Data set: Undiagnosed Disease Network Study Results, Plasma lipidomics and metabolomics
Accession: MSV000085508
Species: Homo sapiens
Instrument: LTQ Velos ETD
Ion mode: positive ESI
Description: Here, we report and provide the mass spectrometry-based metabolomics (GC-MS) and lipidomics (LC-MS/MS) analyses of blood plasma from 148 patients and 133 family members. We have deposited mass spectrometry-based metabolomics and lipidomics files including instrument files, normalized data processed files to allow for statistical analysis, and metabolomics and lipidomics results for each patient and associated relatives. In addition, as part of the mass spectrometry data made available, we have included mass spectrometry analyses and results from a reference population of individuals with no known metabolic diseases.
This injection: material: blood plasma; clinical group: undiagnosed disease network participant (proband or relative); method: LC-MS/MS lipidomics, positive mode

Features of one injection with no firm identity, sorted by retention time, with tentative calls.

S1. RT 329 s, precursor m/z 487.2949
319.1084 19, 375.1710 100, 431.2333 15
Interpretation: Tentatively CC(C)(C)c1cc2c(c(C(C)(C)C)c1)OP(=O)(O)Oc1c(cc(C(C)(C)C)cc1C(C)(C)C)C2 (C29H43O4P, [M+H]+). Class: Organic phosphoric acids and derivatives. Estimated probability 0.54.
Peaks:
  319.1084 C17H20O4P+
  375.1710 C21H28O4P+
  431.2333 C25H36O4P+ (loss of C4H8)
Ranked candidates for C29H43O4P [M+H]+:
  CC(C)(C)c1cc2c(c(C(C)(C)C)c1)OP(=O)(O)Oc1c(cc(C(C)(C)C)cc1C(C)(C)C)C2 54%
  CC(C)(C)c1ccc2c(C(C)(C)C)c1Cc1c(C(C)(C)C)ccc(c1C(C)(C)C)OP(=O)(O)O2 4%
  COP1(=O)Oc2c(cc(C(C)(C)C)cc2C(C)(C)C)-c2cc(C(C)(C)C)cc(C(C)(C)C)c2O1 4%
  CC(C)(C)c1cc2c(c(C(C)(C)C)c1)Cc1c(cc(C(C)(C)C)cc1C(C)(C)C)OP(=O)(O)O2 4%
  not listed 34%

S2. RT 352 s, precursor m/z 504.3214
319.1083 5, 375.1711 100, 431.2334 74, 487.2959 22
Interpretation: Best ion formula, uncertain: C29H47NO4P+. Estimated probability 0.59.
Peaks:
  319.1083 C17H20O4P+
  375.1711 C21H28O4P+
  431.2334 C25H36O4P+ (loss of C4H11N)
  487.2959 C29H44O4P+ (loss of NH3)
Ranked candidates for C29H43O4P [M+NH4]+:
  CC(C)(C)c1cc2c(c(C(C)(C)C)c1)OP(=O)(O)Oc1c(cc(C(C)(C)C)cc1C(C)(C)C)C2 47%
  not listed 53%

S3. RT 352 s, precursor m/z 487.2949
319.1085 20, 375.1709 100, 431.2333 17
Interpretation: Tentatively CC(C)(C)c1cc2c(c(C(C)(C)C)c1)OP(=O)(O)Oc1c(cc(C(C)(C)C)cc1C(C)(C)C)C2 (C29H43O4P, [M+H]+). Class: Organic phosphoric acids and derivatives. Estimated probability 0.54.
Peaks:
  319.1085 C17H20O4P+
  375.1709 C21H28O4P+
  431.2333 C25H36O4P+ (loss of C4H8)
Ranked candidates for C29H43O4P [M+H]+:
  CC(C)(C)c1cc2c(c(C(C)(C)C)c1)OP(=O)(O)Oc1c(cc(C(C)(C)C)cc1C(C)(C)C)C2 54%
  CC(C)(C)c1ccc2c(C(C)(C)C)c1Cc1c(C(C)(C)C)ccc(c1C(C)(C)C)OP(=O)(O)O2 4%
  COP1(=O)Oc2c(cc(C(C)(C)C)cc2C(C)(C)C)-c2cc(C(C)(C)C)cc(C(C)(C)C)c2O1 4%
  CC(C)(C)c1cc2c(c(C(C)(C)C)c1)Cc1c(cc(C(C)(C)C)cc1C(C)(C)C)OP(=O)(O)O2 4%
  not listed 34%

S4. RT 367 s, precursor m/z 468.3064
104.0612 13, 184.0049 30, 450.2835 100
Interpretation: The ion is C22H47NO7P+. This scan alone may not settle the call. Much of the strong signal is not assigned to this ion.

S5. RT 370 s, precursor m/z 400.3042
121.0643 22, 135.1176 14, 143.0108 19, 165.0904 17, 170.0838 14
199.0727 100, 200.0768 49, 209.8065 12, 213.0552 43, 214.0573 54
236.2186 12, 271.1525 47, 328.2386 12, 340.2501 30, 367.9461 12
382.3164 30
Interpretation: Best ion formula, uncertain: C22H42NO5+. This scan alone may not settle the call.

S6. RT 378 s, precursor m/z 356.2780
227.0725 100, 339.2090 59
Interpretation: Best ion formula, uncertain: C20H38NO4+. Much of the strong signal is not assigned to this ion.

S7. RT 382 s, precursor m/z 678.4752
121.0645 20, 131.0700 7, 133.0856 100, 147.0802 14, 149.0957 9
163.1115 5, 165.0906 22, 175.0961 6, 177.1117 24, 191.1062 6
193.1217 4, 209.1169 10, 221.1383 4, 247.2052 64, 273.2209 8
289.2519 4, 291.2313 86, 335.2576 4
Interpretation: [M+NH4]+ of C35H64O11; a weak lead is CCCCCCCCCc1ccc(OCCOCCOCCOCCOCCOCCOCCOCCOCCOCCO)cc1 or something close to it. Class: Phenol ethers. Estimated probability 0.53.
Peaks:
  121.0645 C8H9O+
  131.0700 C6H11O3+
  133.0856 C6H13O3+
  147.0802 C10H11O+
  149.0957 C10H13O+
  163.1115 C11H15O+
  165.0906 C10H13O2+
  175.0961 C8H15O4+
  177.1117 C8H17O4+
  191.1062 C12H15O2+
  209.1169 C12H17O3+
  247.2052 C17H27O+
  273.2209 C19H29O+
  291.2313 C19H31O2+
  335.2576 C21H35O3+
Ranked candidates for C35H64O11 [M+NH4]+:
  CCCCCCCCCc1ccc(OCCOCCOCCOCCOCCOCCOCCOCCOCCOCCO)cc1 34%
  CC(C)CC(C)CC(C)c1ccc(OCCOCCOCCOCCOCCOCCOCCOCCOCCOCCO)cc1 6%
  CCC(C)CCC(CC)c1ccc(OCCOCCOCCOCCOCCOCCOCCOCCOCCOCCO)cc1 6%
  CCCCCCC(C)(C)c1ccc(OCCOCCOCCOCCOCCOCCOCCOCCOCCOCCO)cc1 4%
  CC(C)CCCCCCc1ccc(OCCOCCOCCOCCOCCOCCOCCOCCOCCOCCO)cc1 3%
  not listed 47%

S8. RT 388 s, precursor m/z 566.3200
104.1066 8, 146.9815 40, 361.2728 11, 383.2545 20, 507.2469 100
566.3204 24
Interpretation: Likely the lipid LPC 20:4 (C28H50NO7P, [M+Na]+). Estimated probability 0.82.
Peaks:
  104.1066 C5H14NO+
  146.9815 C2H5NaO4P+
  361.2728 C23H37O3+
  507.2469 C25H41NaO7P+ (loss of C3H9N)
  566.3204 precursor

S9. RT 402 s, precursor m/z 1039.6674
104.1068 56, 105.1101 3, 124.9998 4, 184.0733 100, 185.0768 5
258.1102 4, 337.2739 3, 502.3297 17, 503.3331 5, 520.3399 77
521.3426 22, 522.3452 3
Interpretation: Best ion formula, uncertain: C52H101N2O14P2+. Class: Glycerophospholipids. Estimated probability 0.84.
Peaks:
  104.1068 C5H14NO+
  184.0733 C5H15NO4P+
  502.3297 C33H44NO3+

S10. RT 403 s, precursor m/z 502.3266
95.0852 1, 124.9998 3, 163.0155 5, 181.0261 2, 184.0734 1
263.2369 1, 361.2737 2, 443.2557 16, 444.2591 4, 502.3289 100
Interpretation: Best ion formula, uncertain: C26H49NO6P+. Estimated probability 0.88.
Peaks:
  124.9998 C2H6O4P+
  163.0155 C5H8O4P+
  181.0261 C5H10O5P+
  184.0734 C5H15NO4P+
  361.2737 C23H37O3+
  443.2557 C23H40O6P+ (loss of C3H9N)
  502.3289 precursor

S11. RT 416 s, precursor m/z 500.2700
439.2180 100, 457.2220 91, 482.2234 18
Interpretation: The ion is C23H44NNaO7P+. This scan alone may not settle the call.

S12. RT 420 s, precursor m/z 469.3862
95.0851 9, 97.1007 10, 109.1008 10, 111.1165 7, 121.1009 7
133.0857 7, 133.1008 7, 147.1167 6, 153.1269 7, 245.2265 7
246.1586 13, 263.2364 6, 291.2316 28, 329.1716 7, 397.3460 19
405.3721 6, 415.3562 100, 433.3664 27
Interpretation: C28H53O5+; most likely C28H52O5 as [M+H]+. No structure assigned. Estimated probability 0.71.
Peaks:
  95.0851 C7H11+
  97.1007 C7H13+
  109.1008 C8H13+
  111.1165 C8H15+
  121.1009 C9H13+
  133.1008 C10H13+
  147.1167 C11H15+
  153.1269 C10H17O+
  245.2265 C18H29+
  263.2364 C18H31O+
  397.3460 C28H45O+ (loss of H8O4)
  405.3721 C27H49O2+ (loss of CH2O2 + H2O)
  415.3562 C28H47O2+ (loss of 3 H2O)
  433.3664 C28H49O3+ (loss of 2 H2O)

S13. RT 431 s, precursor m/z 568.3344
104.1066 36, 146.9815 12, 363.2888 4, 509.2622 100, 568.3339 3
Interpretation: C28H52NNaO7P+; most likely C28H52NO7P as [M+Na]+. No structure assigned. Class: Glycerophospholipids. Estimated probability 0.93.
Peaks:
  104.1066 C5H14NO+
  146.9815 C2H5NaO4P+
  363.2888 C23H39O3+
  509.2622 C25H43NaO7P+ (loss of C3H9N)
  568.3339 precursor

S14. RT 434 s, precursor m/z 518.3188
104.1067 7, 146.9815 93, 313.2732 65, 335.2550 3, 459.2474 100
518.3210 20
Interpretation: A weak lead: LPC 16:0, C24H50NO7P, [M+Na]+. Estimated probability 0.64.
Peaks:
  104.1067 C5H14NO+
  146.9815 C2H5NaO4P+
  313.2732 C19H37O3+
  459.2474 C21H41NaO7P+ (loss of C3H9N)
  518.3210 precursor

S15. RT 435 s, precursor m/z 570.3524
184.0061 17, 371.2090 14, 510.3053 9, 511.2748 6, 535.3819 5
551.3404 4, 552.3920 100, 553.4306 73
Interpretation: The ion is C30H53NO7P+. This scan alone may not settle the call. Much of the strong signal is not assigned to this ion.

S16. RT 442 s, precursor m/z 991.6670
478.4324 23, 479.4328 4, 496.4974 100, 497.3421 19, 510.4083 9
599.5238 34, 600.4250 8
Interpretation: Best ion formula, uncertain: C48H101N2O14P2+. Estimated probability 0.50.
Peaks:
  496.4974 C36H64+•
  510.4083 C37H52N+

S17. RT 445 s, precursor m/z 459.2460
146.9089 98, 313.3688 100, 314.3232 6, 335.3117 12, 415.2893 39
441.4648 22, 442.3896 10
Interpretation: Best ion formula, uncertain: C21H41NaO7P+.

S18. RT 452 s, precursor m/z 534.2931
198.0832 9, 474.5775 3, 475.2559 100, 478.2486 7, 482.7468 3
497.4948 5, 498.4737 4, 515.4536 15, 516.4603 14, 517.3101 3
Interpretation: Likely the lipid LPC 16:0 (C24H50NO7P, [M+K]+). This scan alone may not settle the call. Estimated probability 0.74.
Peaks:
  475.2559 C22H45KO6P+ (loss of C2H5NO)

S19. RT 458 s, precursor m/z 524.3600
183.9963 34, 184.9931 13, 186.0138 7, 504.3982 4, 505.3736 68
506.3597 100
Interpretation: Best ion formula, uncertain: C26H53NO7P+. What was isolated is the M+2 isotope of that ion.

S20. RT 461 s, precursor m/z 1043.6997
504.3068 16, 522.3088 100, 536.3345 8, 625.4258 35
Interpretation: The ion is C52H105N2O14P2+. This scan alone may not settle the call. Much of the strong signal is not assigned to this ion.

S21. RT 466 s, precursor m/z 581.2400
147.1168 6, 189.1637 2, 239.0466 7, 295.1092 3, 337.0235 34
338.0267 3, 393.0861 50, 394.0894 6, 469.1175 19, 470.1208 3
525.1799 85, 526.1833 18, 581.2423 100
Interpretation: Neutral losses: C4H8 to 525.1799. Small ions: 147.1168 C11H15+. Candidate ion formulas, none certain: C30H37N4O6S+ (score 0.08, explains 88%). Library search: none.

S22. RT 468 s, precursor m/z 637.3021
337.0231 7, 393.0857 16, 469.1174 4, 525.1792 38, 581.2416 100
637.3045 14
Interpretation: Best ion formula, uncertain: C33H51O8P2+. This ion alone may not settle the call. Estimated probability 0.68.
Peaks:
  337.0231 C11H15O8P2+
  393.0857 C15H23O8P2+
  469.1174 C21H27O8P2+
  525.1792 C25H35O8P2+
  581.2416 C29H43O8P2+ (loss of C4H8)
  637.3045 precursor

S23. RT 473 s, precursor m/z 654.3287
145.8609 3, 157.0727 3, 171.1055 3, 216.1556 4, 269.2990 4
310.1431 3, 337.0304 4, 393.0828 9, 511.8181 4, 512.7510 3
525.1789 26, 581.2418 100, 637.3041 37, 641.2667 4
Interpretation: Best ion formula, uncertain: C33H54NO8P2+. Estimated probability 0.58.
Peaks:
  525.1789 C25H35O8P2+
  581.2418 C29H43O8P2+ (loss of C4H11N)
  637.3041 C33H51O8P2+ (loss of NH3)
Ranked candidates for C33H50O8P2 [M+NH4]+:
  CC(C)(C)c1ccc(OP2(=O)OCC3(CO2)COP(=O)(Oc2ccc(C(C)(C)C)cc2C(C)(C)C)OC3)c(C(C)(C)C)c1 33%
  not listed 67%

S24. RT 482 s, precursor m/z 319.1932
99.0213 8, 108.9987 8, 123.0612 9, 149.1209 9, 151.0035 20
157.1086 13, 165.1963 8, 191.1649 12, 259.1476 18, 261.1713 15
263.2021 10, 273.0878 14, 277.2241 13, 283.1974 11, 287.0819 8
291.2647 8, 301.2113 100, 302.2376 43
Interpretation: Best ion formula, uncertain: C15H28NO6+. What was isolated is the M+1 isotope of that ion.

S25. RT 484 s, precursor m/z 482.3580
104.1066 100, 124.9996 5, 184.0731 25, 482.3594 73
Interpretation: Likely the lipid LPC O-16:0 (C24H52NO6P, [M+H]+). Estimated probability 0.84.
Peaks:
  104.1066 C5H14NO+
  124.9996 C2H6O4P+
  184.0731 C5H15NO4P+
  482.3594 precursor
